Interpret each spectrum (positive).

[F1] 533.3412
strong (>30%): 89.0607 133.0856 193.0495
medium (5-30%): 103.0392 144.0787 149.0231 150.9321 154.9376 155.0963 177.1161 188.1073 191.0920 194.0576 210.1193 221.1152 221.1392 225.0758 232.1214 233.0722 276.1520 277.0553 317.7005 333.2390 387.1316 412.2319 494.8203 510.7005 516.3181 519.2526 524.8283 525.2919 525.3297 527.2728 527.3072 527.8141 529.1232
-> Low-mass fragments fit 103.0392 C4H7O3+, 89.0607 C4H9O2+. Often a marker: 89.0607 (polyethylene glycol unit); isomers are possible. Retention time: 212 s.

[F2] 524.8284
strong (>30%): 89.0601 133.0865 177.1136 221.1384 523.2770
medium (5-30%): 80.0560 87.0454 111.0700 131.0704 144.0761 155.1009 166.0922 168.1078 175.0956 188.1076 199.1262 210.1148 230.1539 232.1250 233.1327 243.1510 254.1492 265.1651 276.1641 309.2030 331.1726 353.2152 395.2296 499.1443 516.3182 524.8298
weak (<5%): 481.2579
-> Low-mass fragments fit 133.0865 C6H13O3+, 89.0601 C4H9O2+. Often a marker: 133.0865 (polyethylene glycol unit), 89.0601 (polyethylene glycol unit); isomers are possible. Retention time: 211 s.

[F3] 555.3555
strong (>30%): 89.0607 [C4H9O2+] 133.0863 [C6H13O3+] 166.0912 177.1135 [C8H17O4+] 546.8424 549.3162 549.8199 555.3585 [C30H51O9+ precursor]
medium (5-30%): 87.0440 [C4H7O2+] 124.0777 131.0709 [C6H11O3+] 134.0903 144.0766 151.8614 188.1038 210.1212 221.1394 [C10H21O5+] 232.1338 243.1167 254.1429 265.1694 276.1589 295.6886 320.1837 486.7233 503.3103 505.2949 538.8275 547.3395 550.3223 552.3108
-> Tentative composition C30H51O9+. A better scan would help confirm this. Confidence 0.76. Retention time: 213 s.

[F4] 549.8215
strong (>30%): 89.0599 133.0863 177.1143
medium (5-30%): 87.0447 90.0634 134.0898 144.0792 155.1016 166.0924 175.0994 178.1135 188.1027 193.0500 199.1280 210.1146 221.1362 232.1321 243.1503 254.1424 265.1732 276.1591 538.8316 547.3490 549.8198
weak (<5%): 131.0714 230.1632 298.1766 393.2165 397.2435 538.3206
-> Low-mass fragments fit 89.0599 C4H9O2+, 87.0447 C4H7O2+. Often a marker: 89.0599 (polyethylene glycol unit); isomers are possible. Retention time: 213 s.

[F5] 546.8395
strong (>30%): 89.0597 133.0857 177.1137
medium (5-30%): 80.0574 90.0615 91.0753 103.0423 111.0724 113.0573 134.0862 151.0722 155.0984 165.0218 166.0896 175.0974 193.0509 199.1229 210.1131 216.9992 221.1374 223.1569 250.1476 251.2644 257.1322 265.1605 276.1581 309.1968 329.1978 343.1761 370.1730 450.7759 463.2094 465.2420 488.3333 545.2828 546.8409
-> Low-mass fragments fit 91.0753 C4H11O2+, 89.0597 C4H9O2+. Often a marker: 89.0597 (polyethylene glycol unit); isomers are possible. Retention time: 215 s.

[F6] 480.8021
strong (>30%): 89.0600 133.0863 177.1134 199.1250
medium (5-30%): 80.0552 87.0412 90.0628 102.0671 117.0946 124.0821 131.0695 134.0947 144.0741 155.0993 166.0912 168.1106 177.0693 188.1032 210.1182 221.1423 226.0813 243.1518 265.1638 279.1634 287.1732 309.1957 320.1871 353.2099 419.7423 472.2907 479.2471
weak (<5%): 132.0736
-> Low-mass fragments fit 133.0863 C6H13O3+, 89.0600 C4H9O2+. Often a marker: 133.0863 (polyethylene glycol unit), 89.0600 (polyethylene glycol unit); isomers are possible. Retention time: 207 s.

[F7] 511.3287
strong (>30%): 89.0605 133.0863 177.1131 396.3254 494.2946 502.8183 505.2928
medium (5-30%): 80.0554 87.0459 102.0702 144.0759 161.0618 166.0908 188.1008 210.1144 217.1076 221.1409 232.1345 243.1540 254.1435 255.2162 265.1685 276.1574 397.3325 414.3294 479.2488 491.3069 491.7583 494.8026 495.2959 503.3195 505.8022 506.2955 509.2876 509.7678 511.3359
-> Tentative composition C28H47O8+. A better scan would help confirm this. Retention time: 209 s.

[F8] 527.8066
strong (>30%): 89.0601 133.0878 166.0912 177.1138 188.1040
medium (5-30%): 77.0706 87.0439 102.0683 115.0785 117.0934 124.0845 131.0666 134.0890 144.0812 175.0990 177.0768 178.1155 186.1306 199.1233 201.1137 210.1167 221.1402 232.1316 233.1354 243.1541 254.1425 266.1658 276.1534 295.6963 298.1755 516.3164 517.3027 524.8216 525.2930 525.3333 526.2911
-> Low-mass fragments fit 144.0812 C10H10N+, 89.0601 C4H9O2+, 87.0439 C4H7O2+, 77.0706 C2H9N2O+. Often a marker: 89.0601 (polyethylene glycol unit); isomers are possible. Retention time: 211 s.

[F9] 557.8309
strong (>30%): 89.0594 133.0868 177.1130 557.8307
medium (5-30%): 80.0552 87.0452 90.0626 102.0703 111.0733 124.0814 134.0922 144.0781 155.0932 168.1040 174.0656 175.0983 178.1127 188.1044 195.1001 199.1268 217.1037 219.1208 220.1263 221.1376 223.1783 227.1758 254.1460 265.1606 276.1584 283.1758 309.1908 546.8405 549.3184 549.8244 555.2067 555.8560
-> Low-mass fragments fit 155.0932 C6H11N4O+, 133.0868 C6H13O3+, 89.0594 C4H9O2+. Often a marker: 133.0868 (polyethylene glycol unit), 89.0594 (polyethylene glycol unit); isomers are possible. Retention time: 215 s.

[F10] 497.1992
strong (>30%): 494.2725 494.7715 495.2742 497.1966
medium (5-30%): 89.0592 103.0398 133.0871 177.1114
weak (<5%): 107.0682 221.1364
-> Low-mass fragments fit 133.0871 C6H13O3+, 103.0398 C4H7O3+. Often a marker: 133.0871 (polyethylene glycol unit); isomers are possible. Retention time: 207 s.

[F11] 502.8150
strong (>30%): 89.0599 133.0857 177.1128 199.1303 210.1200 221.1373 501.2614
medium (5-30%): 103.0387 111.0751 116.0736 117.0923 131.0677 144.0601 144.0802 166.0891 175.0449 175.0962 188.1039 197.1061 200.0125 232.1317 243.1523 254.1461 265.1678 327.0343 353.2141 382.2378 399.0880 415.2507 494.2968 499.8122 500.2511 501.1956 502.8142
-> Low-mass fragments fit 103.0387 C4H7O3+, 89.0599 C4H9O2+. Often a marker: 89.0599 (polyethylene glycol unit); isomers are possible. Retention time: 208 s.

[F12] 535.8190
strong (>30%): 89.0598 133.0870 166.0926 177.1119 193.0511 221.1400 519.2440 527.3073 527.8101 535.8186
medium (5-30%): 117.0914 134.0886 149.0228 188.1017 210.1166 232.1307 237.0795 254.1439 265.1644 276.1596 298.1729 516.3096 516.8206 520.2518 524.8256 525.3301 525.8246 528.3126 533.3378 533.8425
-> Low-mass fragments fit 133.0870 C6H13O3+, 117.0914 C6H13O2+, 89.0598 C4H9O2+. Often a marker: 133.0870 (polyethylene glycol unit), 89.0598 (polyethylene glycol unit); isomers are possible. Retention time: 211 s.

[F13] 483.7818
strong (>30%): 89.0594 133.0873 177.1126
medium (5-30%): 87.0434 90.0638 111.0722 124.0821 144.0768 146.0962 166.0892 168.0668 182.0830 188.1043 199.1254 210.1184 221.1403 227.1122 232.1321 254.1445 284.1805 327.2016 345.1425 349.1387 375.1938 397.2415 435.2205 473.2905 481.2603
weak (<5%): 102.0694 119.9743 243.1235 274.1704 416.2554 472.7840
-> Low-mass fragments fit 168.0668 C8H10NO3+, 144.0768 C5H10N3O2+, 89.0594 C4H9O2+. Often a marker: 89.0594 (polyethylene glycol unit); isomers are possible. Retention time: 207 s.

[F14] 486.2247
strong (>30%): 138.0910 [C8H12NO+] 168.0666 [C8H10NO3+] 345.1468 [C18H21N2O5+] 349.1386
medium (5-30%): 89.0590 122.0609 [C7H8NO+] 123.0666 [C4H11O4+] 133.0863 140.0731 168.0975 177.1163 [C11H15NO+•] 178.1189 [C6H16N3O3+] 182.0819 [C9H12NO3+] 188.0698 206.0857 210.1193 212.1005 221.1368 240.9078 243.1102 268.0925 268.7895 270.1112 271.1104 272.0947 286.1103 289.1187 [C15H17N2O4+] 296.0988 304.1152 [C11H18N3O7+] 323.1696 335.0561 343.1645 350.1447 423.2062 475.7314 486.2248 [C25H32N3O7+ precursor]
-> Tentative composition C25H32N3O7+. A better scan would help confirm this. Confidence 0.87. Retention time: 209 s.

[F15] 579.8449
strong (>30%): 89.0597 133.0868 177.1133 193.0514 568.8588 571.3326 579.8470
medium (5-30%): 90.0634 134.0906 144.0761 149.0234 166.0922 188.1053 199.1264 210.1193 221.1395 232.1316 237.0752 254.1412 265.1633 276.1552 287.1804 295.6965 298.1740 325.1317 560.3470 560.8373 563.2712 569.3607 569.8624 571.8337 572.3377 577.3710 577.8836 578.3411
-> Low-mass fragments fit 133.0868 C6H13O3+, 89.0597 C4H9O2+. Often a marker: 133.0868 (polyethylene glycol unit), 89.0597 (polyethylene glycol unit); isomers are possible. Retention time: 215 s.

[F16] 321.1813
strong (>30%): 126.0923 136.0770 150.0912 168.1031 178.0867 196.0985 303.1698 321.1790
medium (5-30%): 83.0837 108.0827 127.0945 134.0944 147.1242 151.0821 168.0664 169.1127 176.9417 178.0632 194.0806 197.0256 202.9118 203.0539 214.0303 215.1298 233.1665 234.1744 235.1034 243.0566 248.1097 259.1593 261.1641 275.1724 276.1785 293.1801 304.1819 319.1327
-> Low-mass fragments fit 168.1031 C9H14NO2+, 168.0664 C8H10NO3+, 147.1242 C5H15N4O+, 136.0770 C8H10NO+, 126.0923 C7H12NO+. Often a marker: 136.0770 (tyrosine immonium); isomers are possible. Retention time: 213 s.

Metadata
Source: Homo sapiens
Instrument: maXis
Study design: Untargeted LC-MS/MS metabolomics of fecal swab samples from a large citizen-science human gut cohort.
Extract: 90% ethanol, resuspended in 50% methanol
Clinical group: healthy
Material: feces
Data set: AmericanGut3K dataset
